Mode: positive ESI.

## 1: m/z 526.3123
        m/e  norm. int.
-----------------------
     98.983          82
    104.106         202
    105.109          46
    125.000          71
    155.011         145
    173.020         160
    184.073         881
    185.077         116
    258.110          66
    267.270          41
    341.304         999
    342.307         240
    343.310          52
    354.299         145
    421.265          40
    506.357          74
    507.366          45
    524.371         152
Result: Tentatively the lipid LPS 18:0 (C24H48NO9P, [M+H]+). (p = 0.57). It comes off at 575 s.
Peak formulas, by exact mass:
- 98.983: H4O4P+
- 104.106: C5H14NO+
- 125.000: C2H6O4P+
- 173.020: C3H10O6P+
- 184.073: C5H15NO4P+
- 341.304: C21H41O3+
- 354.299: C21H40NO3+

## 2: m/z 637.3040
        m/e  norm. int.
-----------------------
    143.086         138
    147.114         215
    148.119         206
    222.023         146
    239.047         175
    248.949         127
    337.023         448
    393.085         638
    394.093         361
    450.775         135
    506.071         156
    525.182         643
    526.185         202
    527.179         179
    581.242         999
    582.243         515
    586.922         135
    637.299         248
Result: Ion formula probably C23H46N6NaO13+. This scan alone may not settle the call. It comes off at 708 s.

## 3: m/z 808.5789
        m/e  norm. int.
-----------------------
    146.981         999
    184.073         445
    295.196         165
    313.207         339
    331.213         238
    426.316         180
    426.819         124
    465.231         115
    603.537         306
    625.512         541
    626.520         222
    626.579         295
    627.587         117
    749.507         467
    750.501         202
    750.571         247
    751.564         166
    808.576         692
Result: Likely formula C44H84NO8P ([M+Na]+, ion C44H84NNaO8P+). (p = 0.75). It comes off at 682 s.
Peak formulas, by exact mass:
- 146.981: C2H5NaO4P+
- 626.520: C35H74NNaO4P+
- 627.587: C39H79O5+
- 749.507: C41H75NaO8P+ (C3H9N lost)
- 750.501: C40H74NNaO8P+ (C4H10 lost)
- 808.576: C44H84NNaO8P+ (precursor)

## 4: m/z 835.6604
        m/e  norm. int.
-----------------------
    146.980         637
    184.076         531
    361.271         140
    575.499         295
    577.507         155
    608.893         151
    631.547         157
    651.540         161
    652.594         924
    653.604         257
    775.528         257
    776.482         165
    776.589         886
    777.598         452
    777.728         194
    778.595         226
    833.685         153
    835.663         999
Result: Likely the lipid SM 42:2;O2 (C47H93N2O6P, [M+Na]+). (p = 0.76). It comes off at 734 s.
Peak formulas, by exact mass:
- 184.076: C12H10NO+
- 776.589: C44H84NNaO6P+ (C3H9N lost)
- 835.663: C47H93N2NaO6P+ (precursor)

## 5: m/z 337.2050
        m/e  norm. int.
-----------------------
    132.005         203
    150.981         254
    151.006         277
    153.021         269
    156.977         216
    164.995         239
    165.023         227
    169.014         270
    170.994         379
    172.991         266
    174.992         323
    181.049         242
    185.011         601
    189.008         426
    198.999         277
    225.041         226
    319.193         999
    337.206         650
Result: Neutral losses: H2O to 319.193. It comes off at 656 s.

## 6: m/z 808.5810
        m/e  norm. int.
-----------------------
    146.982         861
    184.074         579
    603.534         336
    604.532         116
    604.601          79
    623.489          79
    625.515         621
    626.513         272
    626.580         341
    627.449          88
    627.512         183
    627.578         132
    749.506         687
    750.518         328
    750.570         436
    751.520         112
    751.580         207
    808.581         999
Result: Ion formula probably C46H83NO8P+. (p = 0.76). It comes off at 694 s.
Peak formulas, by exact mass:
- 184.074: C5H15NO4P+
- 603.534: C39H71O4+
- 604.601: C40H78NO2+
- 749.506: C43H74O8P+ (C3H9N lost)
- 750.518: C43H75O8P+•
- 751.580: C44H82NO6P+•
- 808.581: C46H83NO8P+ (precursor)

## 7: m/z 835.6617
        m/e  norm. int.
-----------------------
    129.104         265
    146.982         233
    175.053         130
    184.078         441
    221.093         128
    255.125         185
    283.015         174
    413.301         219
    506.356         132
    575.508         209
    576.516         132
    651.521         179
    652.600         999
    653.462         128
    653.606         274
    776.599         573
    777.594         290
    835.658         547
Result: Likely the lipid SM 42:2;O2 (C47H93N2O6P, [M+Na]+). (p = 0.76). It comes off at 662 s.
Peak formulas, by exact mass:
- 146.982: C2H5NaO4P+
- 653.462: C34H67N2NaO6P+
- 835.658: C47H93N2NaO6P+ (precursor)

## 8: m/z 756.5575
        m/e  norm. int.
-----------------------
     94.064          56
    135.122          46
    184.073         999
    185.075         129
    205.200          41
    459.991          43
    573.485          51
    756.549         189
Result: Tentatively the lipid PC 34:3 (C42H78NO8P, [M+H]+). This scan alone may not settle the call. (p = 0.66). It comes off at 754 s.
Peak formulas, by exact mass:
- 94.064: C6H8N+
- 184.073: C5H15NO4P+
- 573.485: C37H65O4+
- 756.549: C42H79NO8P+ (precursor)

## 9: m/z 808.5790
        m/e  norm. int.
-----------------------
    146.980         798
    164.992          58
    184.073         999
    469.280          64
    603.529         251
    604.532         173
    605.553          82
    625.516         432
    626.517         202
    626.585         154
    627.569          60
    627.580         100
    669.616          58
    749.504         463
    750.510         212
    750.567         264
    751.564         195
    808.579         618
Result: Likely the lipid PC 38:5 (C46H82NO8P, [M+H]+). (p = 0.76). It comes off at 732 s.
Peak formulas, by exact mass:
- 184.073: C5H15NO4P+
- 626.585: C42H76NO2+
- 627.569: C42H75O3+
- 669.616: C45H81O3+
- 749.504: C43H74O8P+ (C3H9N lost)
- 751.564: C44H80O7P+ (C2H3NO lost)
- 808.579: C46H83NO8P+ (precursor)

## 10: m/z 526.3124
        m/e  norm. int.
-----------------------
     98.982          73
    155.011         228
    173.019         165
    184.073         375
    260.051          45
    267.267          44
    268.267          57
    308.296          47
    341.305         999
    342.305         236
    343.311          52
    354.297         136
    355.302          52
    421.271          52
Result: Tentatively the lipid LPS 18:0 (C24H48NO9P, [M+H]+). (p = 0.55). It comes off at 564 s.
Peak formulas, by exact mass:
- 173.019: C3H10O6P+
- 184.073: C5H15NO4P+
- 260.051: C6H15NO8P+
- 267.267: C18H35O+
- 341.305: C21H41O3+
- 354.297: C21H40NO3+
- 421.271: C21H42O6P+

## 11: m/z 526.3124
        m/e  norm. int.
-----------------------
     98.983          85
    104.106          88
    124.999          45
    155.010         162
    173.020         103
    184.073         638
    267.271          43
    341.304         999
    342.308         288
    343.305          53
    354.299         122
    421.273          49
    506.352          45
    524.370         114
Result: Tentatively the lipid LPS 18:0 (C24H48NO9P, [M+H]+). (p = 0.57). It comes off at 565 s.
Peak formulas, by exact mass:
- 98.983: H4O4P+
- 104.106: C5H14NO+
- 124.999: C2H6O4P+
- 155.010: C3H8O5P+
- 173.020: C3H10O6P+
- 184.073: C5H15NO4P+
- 341.304: C21H41O3+
- 354.299: C21H40NO3+
- 421.273: C21H42O6P+

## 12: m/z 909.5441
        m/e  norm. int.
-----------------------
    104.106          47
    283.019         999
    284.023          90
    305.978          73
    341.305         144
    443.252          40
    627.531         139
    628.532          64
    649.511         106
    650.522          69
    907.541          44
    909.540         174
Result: Likely formula C47H83O13P ([M+Na]+, ion C47H83NaO13P+). Class: Glycerophospholipids. (p = 0.79). It comes off at 754 s.
Peak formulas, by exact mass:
- 341.305: C21H41O3+
- 909.540: C47H83NaO13P+ (precursor)

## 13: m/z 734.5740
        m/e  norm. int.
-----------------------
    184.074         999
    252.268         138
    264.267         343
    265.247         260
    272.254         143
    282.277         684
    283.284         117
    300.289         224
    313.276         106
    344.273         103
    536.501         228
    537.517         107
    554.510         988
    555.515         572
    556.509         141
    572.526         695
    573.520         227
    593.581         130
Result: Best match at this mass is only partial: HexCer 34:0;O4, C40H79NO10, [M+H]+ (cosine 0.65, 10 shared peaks). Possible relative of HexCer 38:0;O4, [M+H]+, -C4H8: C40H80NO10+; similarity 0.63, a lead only. Neutral losses: C6H12O6 to 554.510. It comes off at 745 s.

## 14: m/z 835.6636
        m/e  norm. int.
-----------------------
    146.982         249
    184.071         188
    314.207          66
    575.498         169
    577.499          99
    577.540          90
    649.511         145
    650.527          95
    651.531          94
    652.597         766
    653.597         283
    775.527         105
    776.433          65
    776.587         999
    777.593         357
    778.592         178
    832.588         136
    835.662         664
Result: Likely the lipid SM 42:2;O2 (C47H93N2O6P, [M+Na]+). (p = 0.84). It comes off at 681 s.
Peak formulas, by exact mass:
- 146.982: C2H5NaO4P+
- 776.587: C44H84NNaO6P+ (C3H9N lost)

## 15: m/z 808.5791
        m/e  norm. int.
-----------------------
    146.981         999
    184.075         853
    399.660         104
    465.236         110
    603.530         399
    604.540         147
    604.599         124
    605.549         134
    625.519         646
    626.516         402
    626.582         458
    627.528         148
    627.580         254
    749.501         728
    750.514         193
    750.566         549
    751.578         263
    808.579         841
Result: Likely formula C44H84NO8P ([M+Na]+, ion C44H84NNaO8P+). (p = 0.76). It comes off at 662 s.
Peak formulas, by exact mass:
- 146.981: C2H5NaO4P+
- 184.075: C12H10NO+
- 465.236: C23H39NaO6P+
- 627.580: C39H80O3P+
- 750.514: C41H76NaO8P+•
- 808.579: C44H84NNaO8P+ (precursor)

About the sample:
Organism or sample type: Mus musculus
MS platform: maXis
Preparation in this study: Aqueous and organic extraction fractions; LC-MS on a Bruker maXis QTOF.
Study design: Control mouse dataset with aqueous (A) and organic (B) extraction fractions of numbered samples, plus chow, stool, control and QC samples. Runs are triplicate injections of each sample.
Extract: aqueous
Study: Mouse dataset
